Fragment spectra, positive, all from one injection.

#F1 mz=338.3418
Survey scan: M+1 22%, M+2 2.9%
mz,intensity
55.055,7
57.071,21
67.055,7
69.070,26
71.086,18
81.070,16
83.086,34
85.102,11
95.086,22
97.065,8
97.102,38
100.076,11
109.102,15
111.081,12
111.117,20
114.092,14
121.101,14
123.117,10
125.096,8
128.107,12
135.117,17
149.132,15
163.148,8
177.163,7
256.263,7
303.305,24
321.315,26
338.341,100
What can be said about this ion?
Likely formula C22H43NO ([M+H]+, ion C22H44NO+). Likely class: Fatty Acyls. Elutes at 6.6 min.
Annotated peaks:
  55.055 = C4H7+
  57.071 = C4H9+
  67.055 = C5H7+
  69.070 = C5H9+
  71.086 = C5H11+
  81.070 = C6H9+
  83.086 = C6H11+
  85.102 = C6H13+
  95.086 = C7H11+
  97.065 = C6H9O+
  97.102 = C7H13+
  100.076 = C5H10NO+
  109.102 = C8H13+
  111.081 = C7H11O+
  111.117 = C8H15+
  114.092 = C6H12NO+
  121.101 = C9H13+
  123.117 = C9H15+
  125.096 = C8H13O+
  128.107 = C7H14NO+
  135.117 = C10H15+
  149.132 = C11H17+
  163.148 = C12H19+
  256.263 = C16H34NO+ (loss of C6H10)
  303.305 = C22H39+ (loss of H2O + NH3)
  321.315 = C22H41O+ (loss of NH3)
  338.341 = C22H44NO+ (precursor)

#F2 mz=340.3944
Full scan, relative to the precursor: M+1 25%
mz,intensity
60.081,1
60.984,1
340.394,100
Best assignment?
Ion formula probably C23H50N+. Elutes at 6.8 min.

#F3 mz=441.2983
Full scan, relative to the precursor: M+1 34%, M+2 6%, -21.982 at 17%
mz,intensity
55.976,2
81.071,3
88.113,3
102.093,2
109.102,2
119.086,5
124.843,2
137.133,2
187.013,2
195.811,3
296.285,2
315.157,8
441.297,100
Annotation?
Ion formula probably C26H42NaO4+. Likely class: Benzene and substituted derivatives. This scan alone may not settle the call. Elutes at 6.8 min.
Annotated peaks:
  81.071 = C6H9+
  109.102 = C8H13+
  119.086 = C9H11+
  137.133 = C10H17+
  315.157 = C17H24NaO4+
  441.297 = C26H42NaO4+ (precursor)
Possible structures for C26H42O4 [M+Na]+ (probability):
  30% Diisononyl phthalate, CC(C)CCCCCCOC(=O)c1ccccc1C(=O)OCCCCCCC(C)C
  70% not listed

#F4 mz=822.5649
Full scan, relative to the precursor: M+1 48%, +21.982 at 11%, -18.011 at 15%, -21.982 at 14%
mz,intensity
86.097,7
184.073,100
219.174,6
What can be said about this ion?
Likely formula C46H80NO9P ([M+H]+, ion C46H81NO9P+). Elutes at 6.7 min.
Annotated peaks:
  86.097 = C5H12N+
  184.073 = C5H15NO4P+
  219.174 = C15H23O+

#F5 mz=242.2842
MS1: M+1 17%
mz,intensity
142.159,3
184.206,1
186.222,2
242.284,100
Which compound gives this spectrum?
Likely Tetrabutylammonium, CCCC[N+](CCCC)(CCCC)CCCC or a close isomer (C16H36N, [M]+). Elutes at 6.9 min.
Annotated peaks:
  142.159 = C9H20N+
  184.206 = C12H26N+ (loss of C4H10)
  186.222 = C12H28N+ (loss of C4H8)
  242.284 = C16H36N+ (precursor)
Possible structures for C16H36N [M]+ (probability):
  48% Tetrabutylammonium, CCCC[N+](CCCC)(CCCC)CCCC
  52% not listed

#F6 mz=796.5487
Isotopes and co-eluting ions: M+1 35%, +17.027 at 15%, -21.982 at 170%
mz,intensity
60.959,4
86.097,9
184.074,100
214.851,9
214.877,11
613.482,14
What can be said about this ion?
Ion formula probably C42H80NNaO9P+. This ion alone may not settle the call. Elutes at 7.0 min.
Annotated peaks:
  86.097 = C5H12N+

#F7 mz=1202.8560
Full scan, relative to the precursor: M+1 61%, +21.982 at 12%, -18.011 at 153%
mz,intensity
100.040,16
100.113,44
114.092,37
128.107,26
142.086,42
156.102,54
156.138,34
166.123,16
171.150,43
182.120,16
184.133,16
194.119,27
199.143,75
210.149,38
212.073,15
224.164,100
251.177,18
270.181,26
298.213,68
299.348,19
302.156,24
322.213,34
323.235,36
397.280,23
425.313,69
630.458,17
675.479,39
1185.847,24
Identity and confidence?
Small ions: 171.150 C9H19N2O+, 166.123 C10H16NO+, 156.102 C8H14NO2+, 128.107 C7H14NO+, 114.092 C6H12NO+, 100.113 C6H14N+, 100.040 C4H6NO2+. Formula: undetermined. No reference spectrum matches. Elutes at 6.9 min.

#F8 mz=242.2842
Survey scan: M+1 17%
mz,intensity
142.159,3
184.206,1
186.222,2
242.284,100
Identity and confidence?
Likely Tetrabutylammonium, CCCC[N+](CCCC)(CCCC)CCCC or a close isomer (C16H36N, [M]+). Likely class: Organonitrogen compounds. Elutes at 7.1 min.
Annotated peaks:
  142.159 = C9H20N+
  184.206 = C12H26N+ (loss of C4H10)
  186.222 = C12H28N+ (loss of C4H8)
  242.284 = C16H36N+ (precursor)
Possible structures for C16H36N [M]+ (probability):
  48% Tetrabutylammonium, CCCC[N+](CCCC)(CCCC)CCCC
  52% not listed

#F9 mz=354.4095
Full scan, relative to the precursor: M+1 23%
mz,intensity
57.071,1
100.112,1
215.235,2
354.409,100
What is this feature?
Ion formula probably C24H52N+. Elutes at 6.9 min.

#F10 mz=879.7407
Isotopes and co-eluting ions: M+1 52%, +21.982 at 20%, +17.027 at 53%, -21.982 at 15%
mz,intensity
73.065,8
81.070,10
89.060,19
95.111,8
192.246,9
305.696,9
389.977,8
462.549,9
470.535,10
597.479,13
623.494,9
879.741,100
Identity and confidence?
Composition C55H100NaO6+; not identified further. This scan alone may not settle the call. Elutes at 6.7 min.

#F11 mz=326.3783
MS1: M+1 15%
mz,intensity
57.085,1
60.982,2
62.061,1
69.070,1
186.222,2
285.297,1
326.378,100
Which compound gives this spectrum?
Ion formula probably C22H48N+. Elutes at 6.9 min.

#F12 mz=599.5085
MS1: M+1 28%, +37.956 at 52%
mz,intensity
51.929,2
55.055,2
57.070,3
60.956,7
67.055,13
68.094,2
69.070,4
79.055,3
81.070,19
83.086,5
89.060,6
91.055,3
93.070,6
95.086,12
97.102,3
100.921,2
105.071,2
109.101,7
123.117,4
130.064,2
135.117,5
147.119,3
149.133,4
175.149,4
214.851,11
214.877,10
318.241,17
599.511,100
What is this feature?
Small ions: 149.133 C11H17+, 135.117 C10H15+, 123.117 C9H15+, 109.101 C8H13+, 105.071 C8H9+, 97.102 C7H13+, 95.086 C7H11+, 93.070 C7H9+, 91.055 C7H7+, 89.060 C4H9O2+, 83.086 C6H11+, 81.070 C6H9+, 79.055 C6H7+, 69.070 C5H9+, 67.055 C5H7+, 57.070 C4H9+, 55.055 C4H7+. Possible markers: 91.055 (benzyl or tropylium), 89.060 (polyethylene glycol unit). Formula: undetermined. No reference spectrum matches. Elutes at 7.0 min.

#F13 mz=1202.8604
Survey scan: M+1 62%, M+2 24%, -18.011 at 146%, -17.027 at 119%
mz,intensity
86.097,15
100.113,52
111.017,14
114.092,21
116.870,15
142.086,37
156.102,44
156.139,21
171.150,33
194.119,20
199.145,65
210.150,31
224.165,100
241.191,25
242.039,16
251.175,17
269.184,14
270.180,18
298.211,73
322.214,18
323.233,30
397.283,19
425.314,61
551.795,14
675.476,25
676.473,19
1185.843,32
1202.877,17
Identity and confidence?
Small ions: 171.150 C9H19N2O+, 156.139 C9H18NO+, 114.092 C6H12NO+, 100.113 C6H14N+, 86.097 C5H12N+. Possible markers: 86.097 (leucine or isoleucine immonium). Formula: undetermined. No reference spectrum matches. Elutes at 6.7 min.

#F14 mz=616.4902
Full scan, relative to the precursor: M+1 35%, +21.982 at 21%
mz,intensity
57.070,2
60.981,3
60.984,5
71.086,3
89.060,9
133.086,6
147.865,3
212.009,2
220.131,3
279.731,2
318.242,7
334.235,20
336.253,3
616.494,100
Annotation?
Small ions: 133.086 C6H13O3+, 89.060 C4H9O2+, 71.086 C5H11+, 57.070 C4H9+. Possible markers: 133.086 (polyethylene glycol unit), 89.060 (polyethylene glycol unit). Formula: undetermined. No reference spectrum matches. Elutes at 7.1 min.

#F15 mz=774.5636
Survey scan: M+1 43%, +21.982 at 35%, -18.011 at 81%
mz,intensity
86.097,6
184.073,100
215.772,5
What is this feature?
Likely the lipid PC 34:2;O (C42H80NO9P, [M+H]+). Elutes at 7.0 min.
Annotated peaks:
  86.097 = C5H12N+
  184.073 = C5H15NO4P+

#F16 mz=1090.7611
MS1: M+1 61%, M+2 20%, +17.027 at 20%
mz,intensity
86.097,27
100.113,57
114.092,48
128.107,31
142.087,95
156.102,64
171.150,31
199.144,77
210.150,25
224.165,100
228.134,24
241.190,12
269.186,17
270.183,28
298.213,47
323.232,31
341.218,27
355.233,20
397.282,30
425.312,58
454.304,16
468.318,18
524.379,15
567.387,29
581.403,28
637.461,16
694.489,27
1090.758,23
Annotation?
Likely formula C55H99N11O11 ([M+H]+, ion C55H100N11O11+). Elutes at 7.0 min.
Annotated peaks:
  86.097 = C5H12N+
  100.113 = C6H14N+
  114.092 = C6H12NO+
  128.107 = C7H14NO+
  142.087 = C7H12NO2+
  156.102 = C8H14NO2+
  171.150 = C9H19N2O+
  199.144 = C10H19N2O2+
  210.150 = C12H20NO2+
  224.165 = C13H22NO2+
  228.134 = C8H16N6O2+•
  269.186 = C14H25N2O3+
  270.183 = C13H24N3O3+
  298.213 = C15H28N3O3+
  323.232 = C14H27N8O+
  1090.758 = C55H100N11O11+ (precursor)
Possible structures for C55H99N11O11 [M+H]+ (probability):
  17% CCC1NC(=O)CN(C)C(=O)C(C(C)C)N(C)C(=O)C(CC(C)C)N(C)C(=O)C(CC(C)C)N(C)C(=O)C(C)NC(=O)C(C)NC(=O)C(CC(C)C)N(C)C(=O)C(C(C)C)NC(=O)C(CC(C)C)N(C)C(=O)CN(C)C1=O
  83% not listed

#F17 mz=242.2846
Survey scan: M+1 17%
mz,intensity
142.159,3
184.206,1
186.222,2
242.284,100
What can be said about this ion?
Likely Tetrabutylammonium, CCCC[N+](CCCC)(CCCC)CCCC or a close isomer (C16H36N, [M]+). Elutes at 6.7 min.
Annotated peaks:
  142.159 = C9H20N+
  184.206 = C12H26N+ (loss of C4H10)
  186.222 = C12H28N+ (loss of C4H8)
  242.284 = C16H36N+ (precursor)
Possible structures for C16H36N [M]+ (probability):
  48% Tetrabutylammonium, CCCC[N+](CCCC)(CCCC)CCCC
  52% not listed

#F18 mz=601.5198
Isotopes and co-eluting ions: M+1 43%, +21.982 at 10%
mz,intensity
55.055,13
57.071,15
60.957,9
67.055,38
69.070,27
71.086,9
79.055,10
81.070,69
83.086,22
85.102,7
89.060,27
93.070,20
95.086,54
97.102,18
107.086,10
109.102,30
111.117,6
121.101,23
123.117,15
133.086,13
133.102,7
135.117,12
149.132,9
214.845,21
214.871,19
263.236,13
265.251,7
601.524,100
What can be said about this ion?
Likely formula C39H70O5 ([M+H-H2O]+, ion C39H69O4+). Likely class: Glycerolipids. Elutes at 7.0 min.
Annotated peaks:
  55.055 = C4H7+
  57.071 = C4H9+
  67.055 = C5H7+
  69.070 = C5H9+
  71.086 = C5H11+
  79.055 = C6H7+
  81.070 = C6H9+
  83.086 = C6H11+
  85.102 = C6H13+
  93.070 = C7H9+
  95.086 = C7H11+
  97.102 = C7H13+
  107.086 = C8H11+
  109.102 = C8H13+
  111.117 = C8H15+
  121.101 = C9H13+
  123.117 = C9H15+
  133.102 = C10H13+
  135.117 = C10H15+
  149.132 = C11H17+
  601.524 = C39H69O4+ (precursor)

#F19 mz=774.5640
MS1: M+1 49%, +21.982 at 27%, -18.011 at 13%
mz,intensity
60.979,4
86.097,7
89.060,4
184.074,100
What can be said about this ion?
Likely the lipid PC 34:2;O (C42H80NO9P, [M+H]+). Elutes at 6.8 min.
Annotated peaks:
  86.097 = C5H12N+
  184.074 = C5H15NO4P+

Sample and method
Sample origin: Mus musculus
MS platform: Thermo Q Exactive HF-X Orbitrap
Study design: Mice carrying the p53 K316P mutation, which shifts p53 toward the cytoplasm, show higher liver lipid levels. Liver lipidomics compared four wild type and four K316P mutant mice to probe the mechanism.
Run details: extract: water/methanol/MTBE liquid-liquid partition; method: reversed phase C18 lipidomics, positive/negative switching; genotype: p53 K316P mutant; material: liver; strain: C57BL/6J
Study: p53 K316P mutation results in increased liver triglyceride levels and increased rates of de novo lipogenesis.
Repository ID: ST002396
